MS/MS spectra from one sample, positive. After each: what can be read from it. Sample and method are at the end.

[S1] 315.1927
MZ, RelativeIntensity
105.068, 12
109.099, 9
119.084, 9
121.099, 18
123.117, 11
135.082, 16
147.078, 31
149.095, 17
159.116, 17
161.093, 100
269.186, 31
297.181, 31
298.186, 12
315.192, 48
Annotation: Ion formula C20H27O3+; adduct and structure open. Estimated probability 1.00. tR 420 s.
Peak formulas, by exact mass: 105.068: C8H9+ | 119.084: C9H11+ (C11H16O3 lost) | 123.117: C9H15+ (C11H12O3 lost) | 147.078: C10H11O+ (C10H16O2 lost) | 149.095: C10H13O+ (C10H14O2 lost) | 159.116: C12H15+ (C8H12O3 lost) | 269.186: C19H25O+ (CH2O2 lost) | 297.181: C20H25O2+ (H2O lost) | 315.192: C20H27O3+ (precursor)

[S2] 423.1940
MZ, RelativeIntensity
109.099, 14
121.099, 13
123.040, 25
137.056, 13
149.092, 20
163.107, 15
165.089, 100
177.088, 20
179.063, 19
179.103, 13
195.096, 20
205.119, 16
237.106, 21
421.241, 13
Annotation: Tentative composition C20H32NaO8+. This spectrum alone may not be enough to confirm it. Estimated probability 0.58. tR 493 s.
Peak formulas, by exact mass: 123.040: C5H8NaO2+ | 137.056: C6H10NaO2+ | 149.092: C8H14NaO+ | 177.088: C9H14NaO2+ | 179.103: C9H16NaO2+ | 205.119: C11H18NaO2+

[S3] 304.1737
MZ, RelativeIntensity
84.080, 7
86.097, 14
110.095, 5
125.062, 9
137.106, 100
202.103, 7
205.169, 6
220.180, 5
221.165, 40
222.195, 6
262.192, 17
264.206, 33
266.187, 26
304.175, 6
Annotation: By mass alone: 86.097 C5H12N+, 84.080 C5H10N+. tR 112 s.

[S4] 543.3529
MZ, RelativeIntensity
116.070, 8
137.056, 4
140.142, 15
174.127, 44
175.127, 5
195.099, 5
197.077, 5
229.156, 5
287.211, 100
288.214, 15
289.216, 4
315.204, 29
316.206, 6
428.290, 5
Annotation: By mass alone: 140.142 C9H18N+, 116.070 C5H10NO2+. tR 359 s.

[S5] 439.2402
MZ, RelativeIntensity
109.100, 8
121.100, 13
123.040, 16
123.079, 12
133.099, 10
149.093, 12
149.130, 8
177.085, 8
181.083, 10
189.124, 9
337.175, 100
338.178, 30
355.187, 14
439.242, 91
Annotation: C25H36NaO5+; most likely C25H36O5 as [M+Na]+. No structure assigned. A better scan would help confirm this. Estimated probability 0.88. tR 422 s.
Peak formulas, by exact mass: 121.100: C9H13+ | 123.040: C5H8NaO2+ | 149.093: C8H14NaO+ | 181.083: C8H14NaO3+ | 189.124: C11H18NaO+ | 337.175: C20H26NaO3+ (C5H10O2 lost) | 439.242: C25H36NaO5+ (precursor)

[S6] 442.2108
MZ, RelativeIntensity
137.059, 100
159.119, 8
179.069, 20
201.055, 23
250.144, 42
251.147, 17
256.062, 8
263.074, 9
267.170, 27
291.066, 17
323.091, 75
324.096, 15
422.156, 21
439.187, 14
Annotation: No annotation. tR 266 s.

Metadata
Source: Mus musculus
MS platform: maXis
Preparation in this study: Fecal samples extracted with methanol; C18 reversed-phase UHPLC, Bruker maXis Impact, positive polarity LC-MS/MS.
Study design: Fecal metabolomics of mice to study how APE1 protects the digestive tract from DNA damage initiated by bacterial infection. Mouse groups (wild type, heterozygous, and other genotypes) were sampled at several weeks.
This injection: material: feces; extract: methanol; method: C18 RP-UHPLC, positive mode, maXis Impact
Study: SEED Mouse Fecal
